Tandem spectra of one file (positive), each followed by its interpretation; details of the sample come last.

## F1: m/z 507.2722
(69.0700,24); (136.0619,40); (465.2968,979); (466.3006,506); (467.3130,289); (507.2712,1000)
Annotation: The ion is C29H40NaO6+. This ion alone may not settle the call. Some main peaks are unassigned, so the spectrum may be mixed. tR 453 s.

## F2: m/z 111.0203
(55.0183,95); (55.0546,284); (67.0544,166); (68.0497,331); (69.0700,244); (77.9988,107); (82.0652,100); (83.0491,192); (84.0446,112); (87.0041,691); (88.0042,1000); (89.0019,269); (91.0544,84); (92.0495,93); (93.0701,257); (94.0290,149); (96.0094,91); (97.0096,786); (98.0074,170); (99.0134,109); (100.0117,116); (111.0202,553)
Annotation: Small ions: 55.0183 C3H3O+. No confident formula. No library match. tR 462 s.

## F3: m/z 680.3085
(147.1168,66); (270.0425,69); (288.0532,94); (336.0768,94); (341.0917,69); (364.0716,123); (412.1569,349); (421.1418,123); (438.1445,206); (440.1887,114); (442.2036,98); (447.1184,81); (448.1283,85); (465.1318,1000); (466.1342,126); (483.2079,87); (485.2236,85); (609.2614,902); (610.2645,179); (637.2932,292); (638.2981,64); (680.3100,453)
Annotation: Small ions: 147.1168 C11H15+. No confident formula. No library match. tR 457 s.

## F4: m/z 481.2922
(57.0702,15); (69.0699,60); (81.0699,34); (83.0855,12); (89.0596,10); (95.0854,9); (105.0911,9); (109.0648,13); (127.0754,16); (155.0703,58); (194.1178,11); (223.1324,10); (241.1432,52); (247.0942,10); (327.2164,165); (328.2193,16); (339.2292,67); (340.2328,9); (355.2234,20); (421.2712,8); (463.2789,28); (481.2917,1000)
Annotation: C28H42NaO5+; most likely C28H42O5 as [M+Na]+. No structure assigned. Likely class: Prenol lipids. This scan alone may not settle the call. Estimated probability 0.76. tR 442 s.
Ranked candidates for C28H42O5 [M+Na]+: Chaxine B, CC(C)C(C)C=CC(C)C1CCC2C(=CC(=O)OC3(C)CCC(O)CC3=O)C(=O)CCC21C 16%; none of these 84%

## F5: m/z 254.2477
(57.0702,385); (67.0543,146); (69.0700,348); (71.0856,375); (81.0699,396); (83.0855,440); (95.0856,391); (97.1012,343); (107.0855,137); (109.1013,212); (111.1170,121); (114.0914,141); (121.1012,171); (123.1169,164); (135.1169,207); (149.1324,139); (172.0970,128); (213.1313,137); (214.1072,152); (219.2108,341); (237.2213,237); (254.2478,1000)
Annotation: Precursor loses NH3 to 237.2213, H2O + NH3 to 219.2108. C16H32NO+; most likely C16H31NO as [M+H]+. No structure assigned. Likely class: Fatty Acyls. Estimated probability 0.74. tR 445 s.

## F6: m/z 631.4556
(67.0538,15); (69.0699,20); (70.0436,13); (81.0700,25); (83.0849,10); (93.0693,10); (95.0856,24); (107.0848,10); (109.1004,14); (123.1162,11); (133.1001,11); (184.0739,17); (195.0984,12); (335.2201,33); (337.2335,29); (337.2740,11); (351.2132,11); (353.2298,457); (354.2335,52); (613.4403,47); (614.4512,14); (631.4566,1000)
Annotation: Ion formula probably C36H64NaO7+. This scan alone may not settle the call. Estimated probability 0.72. tR 468 s.

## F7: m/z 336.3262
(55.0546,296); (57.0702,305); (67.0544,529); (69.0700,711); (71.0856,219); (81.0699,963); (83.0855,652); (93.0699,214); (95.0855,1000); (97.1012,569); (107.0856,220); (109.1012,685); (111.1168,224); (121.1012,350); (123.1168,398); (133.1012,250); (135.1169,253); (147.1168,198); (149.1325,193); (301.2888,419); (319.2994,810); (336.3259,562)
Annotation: Precursor loses NH3 to 319.2994, H2O + NH3 to 301.2888. A weak lead: FA 22:2 amide, C22H41NO, [M+H]+. Estimated probability 0.92. tR 447 s.

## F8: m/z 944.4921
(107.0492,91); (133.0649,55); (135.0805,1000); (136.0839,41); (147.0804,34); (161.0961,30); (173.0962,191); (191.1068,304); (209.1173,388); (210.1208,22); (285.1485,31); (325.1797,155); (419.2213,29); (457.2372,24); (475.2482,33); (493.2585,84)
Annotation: C57H70NO11+; most likely C57H66O11 as [M+NH4]+. No structure assigned. Estimated probability 0.85. tR 459 s.
Ranked candidates for C57H66O11 [M+NH4]+: CC(C)(c1ccc(OCC(O)CO)cc1)c1ccc(OCC(O)COc2ccc(C(C)(C)c3ccc(OCC(O)COc4ccc(C(C)(C)c5ccc(OCC6CO6)cc5)cc4)cc3)cc2)cc1 (in silico) 16%; none of these 84%

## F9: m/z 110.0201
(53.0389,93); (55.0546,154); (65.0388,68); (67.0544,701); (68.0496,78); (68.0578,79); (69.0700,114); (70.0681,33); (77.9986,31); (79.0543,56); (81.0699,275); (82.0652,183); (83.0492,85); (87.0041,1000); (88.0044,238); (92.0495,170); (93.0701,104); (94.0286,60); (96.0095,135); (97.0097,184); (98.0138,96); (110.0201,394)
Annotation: Probably not a sample metabolite as such: magnesium adduct ion, MgC2H4N3O+. This scan alone may not settle the call. Estimated probability 0.89. tR 451 s.

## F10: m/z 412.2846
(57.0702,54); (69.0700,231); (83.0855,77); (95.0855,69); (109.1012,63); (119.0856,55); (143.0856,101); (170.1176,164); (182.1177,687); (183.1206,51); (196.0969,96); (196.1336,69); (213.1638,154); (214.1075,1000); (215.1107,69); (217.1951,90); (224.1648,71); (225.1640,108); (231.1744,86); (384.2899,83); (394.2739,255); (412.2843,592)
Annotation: Precursor loses H2O to 394.2739. The ion is C26H38NO3+. Likely class: Prenol lipids. Estimated probability 0.99. tR 462 s.

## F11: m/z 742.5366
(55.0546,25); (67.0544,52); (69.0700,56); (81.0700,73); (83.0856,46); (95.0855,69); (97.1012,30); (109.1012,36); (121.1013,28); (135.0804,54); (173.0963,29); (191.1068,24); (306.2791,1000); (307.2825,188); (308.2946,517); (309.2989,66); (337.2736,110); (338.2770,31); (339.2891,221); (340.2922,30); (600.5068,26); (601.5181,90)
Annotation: Tentatively LNAPE 18:1/N-18:2, CCCCCC=CCC=CCCCCCCCC(=O)NCCOP(=O)(O)OCC(O)COC(=O)CCCCCCCC=CCCCCCCCC or a related isomer (C41H76NO8P, [M+H]+). Likely class: Glycerophospholipids. Estimated probability 0.56. tR 462 s.
Ranked candidates for C41H76NO8P [M+H]+: LNAPE 18:1/N-18:2, CCCCCC=CCC=CCCCCCCCC(=O)NCCOP(=O)(O)OCC(O)COC(=O)CCCCCCCC=CCCCCCCCC 56%; none of these 44%

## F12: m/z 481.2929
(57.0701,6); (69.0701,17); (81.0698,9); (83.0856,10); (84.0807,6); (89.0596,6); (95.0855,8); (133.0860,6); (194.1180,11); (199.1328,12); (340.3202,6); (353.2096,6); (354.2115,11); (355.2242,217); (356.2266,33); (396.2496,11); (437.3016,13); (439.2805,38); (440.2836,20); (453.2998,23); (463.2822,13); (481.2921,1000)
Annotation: C28H42NaO5+; most likely C28H42O5 as [M+Na]+. No structure assigned. Likely class: Prenol lipids. Estimated probability 0.77. tR 465 s.
Ranked candidates for C28H42O5 [M+Na]+: Chaxine B, CC(C)C(C)C=CC(C)C1CCC2C(=CC(=O)OC3(C)CCC(O)CC3=O)C(=O)CCC21C 30%; CC(C)C(C)C=CC(C)C1CCC2C(=CC(=O)OC3CCC(C)(O)C(=O)C3)C(=O)CCC21C 5%; none of these 65%

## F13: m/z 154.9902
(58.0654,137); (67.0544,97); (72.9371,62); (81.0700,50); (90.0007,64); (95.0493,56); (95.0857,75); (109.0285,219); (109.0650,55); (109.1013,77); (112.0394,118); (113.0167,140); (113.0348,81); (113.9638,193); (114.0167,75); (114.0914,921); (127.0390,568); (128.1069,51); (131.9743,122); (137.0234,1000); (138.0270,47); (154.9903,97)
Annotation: Probably not a sample metabolite as such: iron adduct ion, FeC4H7N2O+. This scan alone may not settle the call. Estimated probability 0.91. tR 447 s.

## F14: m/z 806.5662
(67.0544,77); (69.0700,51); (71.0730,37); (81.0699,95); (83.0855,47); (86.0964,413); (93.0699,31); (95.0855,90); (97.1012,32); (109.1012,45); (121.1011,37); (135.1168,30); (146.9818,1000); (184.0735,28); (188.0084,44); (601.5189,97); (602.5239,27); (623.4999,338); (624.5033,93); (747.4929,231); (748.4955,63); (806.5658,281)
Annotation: Precursor loses C3H9N to 747.4929. C44H82NNaO8P+; most likely C44H82NO8P as [M+Na]+. No structure assigned. Likely class: Glycerophospholipids. Estimated probability 0.84. tR 463 s.

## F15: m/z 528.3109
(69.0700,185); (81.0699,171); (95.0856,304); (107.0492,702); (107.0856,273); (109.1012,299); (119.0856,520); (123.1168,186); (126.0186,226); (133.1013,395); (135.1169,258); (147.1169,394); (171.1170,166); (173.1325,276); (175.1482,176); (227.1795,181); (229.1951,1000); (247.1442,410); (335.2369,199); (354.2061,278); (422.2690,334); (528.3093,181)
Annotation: Ion formula probably C34H42NO4+. Estimated probability 0.77. tR 451 s.
Ranked candidates for C34H41NO4 [M+H]+: C=CC(C)=CC1(C)C=C(C)C2C3CC(C)CC(C)C3C3Oc4ccc(cc4)CC4C(=O)NC(=O)C4C(=O)C1C32 15%; C=CC(C)=CC1(C)C=C(C)C2C3CC(C)CC(C)C3C3Oc4ccc(cc4)CC4(O)C=C(C(=O)N4)C(=O)C1C32 10%; Phomapyrrolidone B, CC1=CC2(C)C(=C(C)C3C4CC(C)CC(C)C4C4Oc5ccc(cc5)CC5C(O)=NC(=O)C5C(=O)C2C43)C1C 8%; CC1=CC2(C)C(=C(C)C3C4CC(C)CC(C)C4C4Oc5ccc(cc5)CC5(O)C=C(C(=O)C2C43)C(O)=N5)C1C 3%; none of these 64%

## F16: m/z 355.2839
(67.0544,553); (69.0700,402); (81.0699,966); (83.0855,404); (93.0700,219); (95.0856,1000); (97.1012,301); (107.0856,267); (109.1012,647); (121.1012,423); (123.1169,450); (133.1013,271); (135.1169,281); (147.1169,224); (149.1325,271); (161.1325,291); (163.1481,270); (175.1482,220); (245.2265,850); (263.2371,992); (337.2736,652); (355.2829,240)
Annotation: Precursor loses H2O to 337.2736. C21H39O4+; most likely C21H38O4 as [M+H]+. No structure assigned. Estimated probability 0.97. tR 448 s.

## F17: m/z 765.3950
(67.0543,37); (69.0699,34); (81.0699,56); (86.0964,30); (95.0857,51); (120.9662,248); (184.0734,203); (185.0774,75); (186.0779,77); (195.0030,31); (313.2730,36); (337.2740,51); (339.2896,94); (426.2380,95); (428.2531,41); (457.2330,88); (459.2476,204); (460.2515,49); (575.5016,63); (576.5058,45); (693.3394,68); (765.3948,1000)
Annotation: Small ions: 95.0857 C7H11+, 86.0964 C5H12N+, 81.0699 C6H9+, 69.0699 C5H9+, 67.0543 C5H7+. No confident formula. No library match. tR 463 s.

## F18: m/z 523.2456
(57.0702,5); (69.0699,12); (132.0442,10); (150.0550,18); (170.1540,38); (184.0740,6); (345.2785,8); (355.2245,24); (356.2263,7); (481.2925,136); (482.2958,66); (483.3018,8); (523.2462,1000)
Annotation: Ion formula probably C32H36NaO5+. This ion alone may not settle the call. tR 457 s.

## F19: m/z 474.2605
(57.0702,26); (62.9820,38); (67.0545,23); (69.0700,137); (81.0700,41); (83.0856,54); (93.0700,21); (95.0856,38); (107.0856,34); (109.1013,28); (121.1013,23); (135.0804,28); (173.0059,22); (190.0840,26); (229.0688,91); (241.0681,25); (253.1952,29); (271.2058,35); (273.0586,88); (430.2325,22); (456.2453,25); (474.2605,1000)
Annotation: Small ions: 135.0804 C9H11O+, 109.1013 C8H13+, 107.0856 C8H11+, 95.0856 C7H11+, 83.0856 C6H11+, 81.0700 C6H9+, 69.0700 C5H9+, 57.0702 C4H9+. No confident formula. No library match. tR 450 s.

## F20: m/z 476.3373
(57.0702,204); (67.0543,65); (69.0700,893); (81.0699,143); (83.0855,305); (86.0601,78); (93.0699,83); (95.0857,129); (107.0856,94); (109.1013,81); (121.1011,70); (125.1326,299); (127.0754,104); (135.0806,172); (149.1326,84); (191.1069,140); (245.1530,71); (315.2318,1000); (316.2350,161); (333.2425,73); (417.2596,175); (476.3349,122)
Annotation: Ion formula probably C28H46NO5+. Estimated probability 0.79. tR 454 s.

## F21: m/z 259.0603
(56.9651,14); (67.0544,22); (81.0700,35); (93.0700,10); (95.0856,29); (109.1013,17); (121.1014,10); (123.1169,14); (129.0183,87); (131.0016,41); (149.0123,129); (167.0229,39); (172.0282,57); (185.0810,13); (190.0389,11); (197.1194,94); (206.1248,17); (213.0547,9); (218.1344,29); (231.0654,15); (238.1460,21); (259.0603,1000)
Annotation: Precursor loses CO to 231.0654. Ion formula probably C14H11O5+. The call may need more than this one scan. tR 449 s.

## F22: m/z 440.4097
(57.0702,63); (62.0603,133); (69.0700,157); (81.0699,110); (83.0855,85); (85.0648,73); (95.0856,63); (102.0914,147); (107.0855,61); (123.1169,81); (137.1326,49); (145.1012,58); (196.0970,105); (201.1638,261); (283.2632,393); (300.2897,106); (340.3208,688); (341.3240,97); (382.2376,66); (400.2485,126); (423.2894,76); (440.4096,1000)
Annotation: Ion formula probably C27H54NO3+. Estimated probability 0.61. tR 448 s.

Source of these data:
Organism or sample type: Alternaria
MS platform: Q Exactive
Preparation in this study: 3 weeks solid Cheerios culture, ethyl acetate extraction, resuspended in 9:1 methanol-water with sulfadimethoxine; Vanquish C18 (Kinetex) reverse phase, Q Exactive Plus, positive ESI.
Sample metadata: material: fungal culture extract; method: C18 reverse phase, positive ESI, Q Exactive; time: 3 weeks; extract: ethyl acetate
Study: Chemical and Genetic Fungal Diversity
